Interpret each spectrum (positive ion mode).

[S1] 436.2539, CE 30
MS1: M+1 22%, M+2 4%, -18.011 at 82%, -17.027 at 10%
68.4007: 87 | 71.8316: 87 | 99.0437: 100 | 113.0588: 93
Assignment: C20H38NO9+; most likely C20H34O9 as [M+NH4]+. No structure assigned. A better scan would help confirm this. (p = 0.89). RT 0.2 min.
Peak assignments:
- 113.0588 C6H9O2+
- 99.0437 C5H7O2+

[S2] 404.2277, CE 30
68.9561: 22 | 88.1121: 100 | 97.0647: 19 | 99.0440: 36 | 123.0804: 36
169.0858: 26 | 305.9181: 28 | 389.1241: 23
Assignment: Small ions: 169.0858 C9H13O3+, 123.0804 C8H11O+, 99.0440 C5H7O2+, 97.0647 C6H9O+, 88.1121 C5H14N+. The spectrum may be mixed. RT 0.2 min.

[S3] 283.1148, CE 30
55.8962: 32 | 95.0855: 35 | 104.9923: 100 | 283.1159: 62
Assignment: Best ion formula, uncertain: C12H20NaO6+. Another ion of the same compound would help confirm this. The spectrum may be mixed. RT 0.2 min.

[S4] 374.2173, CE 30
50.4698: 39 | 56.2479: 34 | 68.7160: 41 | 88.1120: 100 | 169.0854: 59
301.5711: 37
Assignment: Best ion formula, uncertain: C18H32NO7+. A better scan would help confirm this. (p = 0.73) The spectrum may be mixed. RT 0.2 min.
Peak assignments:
- 169.0854 C9H13O3+
- 88.1120 C5H14N+

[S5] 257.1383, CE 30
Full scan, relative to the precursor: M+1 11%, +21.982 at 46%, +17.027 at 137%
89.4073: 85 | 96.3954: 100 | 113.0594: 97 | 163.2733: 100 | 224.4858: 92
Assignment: Composition C13H21O5+; not identified further. Another ion of the same compound would help confirm this. Much of the strong signal is not assigned to this ion. RT 0.2 min.

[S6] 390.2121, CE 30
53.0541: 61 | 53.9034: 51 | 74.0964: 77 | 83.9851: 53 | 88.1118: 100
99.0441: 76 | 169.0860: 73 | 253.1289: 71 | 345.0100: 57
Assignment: Best ion formula, uncertain: C18H32NO8+. (p = 0.53) The spectrum may be mixed. RT 0.2 min.
Peak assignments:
- 169.0860 C9H13O3+
- 99.0441 C5H7O2+
- 88.1118 C5H14N+
- 74.0964 C4H12N+

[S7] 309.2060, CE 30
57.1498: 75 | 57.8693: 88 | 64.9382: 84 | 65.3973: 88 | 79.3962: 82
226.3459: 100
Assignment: Best ion formula, uncertain: C18H29O4+. A better scan would help confirm this. Much of the strong signal is not assigned to this ion. The spectrum may be mixed. RT 0.2 min.

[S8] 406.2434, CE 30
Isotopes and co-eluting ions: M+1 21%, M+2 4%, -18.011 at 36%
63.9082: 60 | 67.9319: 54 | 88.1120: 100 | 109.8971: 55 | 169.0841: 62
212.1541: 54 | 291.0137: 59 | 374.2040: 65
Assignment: Best ion formula, uncertain: C19H36NO8+. A better scan would help confirm this. Much of the strong signal is not assigned to this ion. RT 0.2 min.

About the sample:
Organism: Caenorhabditis elegans
Instrument: Thermo Orbitrap ID-X Tribrid
Medium: NGM plates with OP50, 51 mM NaCl
Time: day 1 adult
Genotype: osm-8(dr170) mutant
Method: positive mode lipidomics, C18
Material: whole worms (day 1 adults)
Run details: sample source: C.Elegans tissue
Study: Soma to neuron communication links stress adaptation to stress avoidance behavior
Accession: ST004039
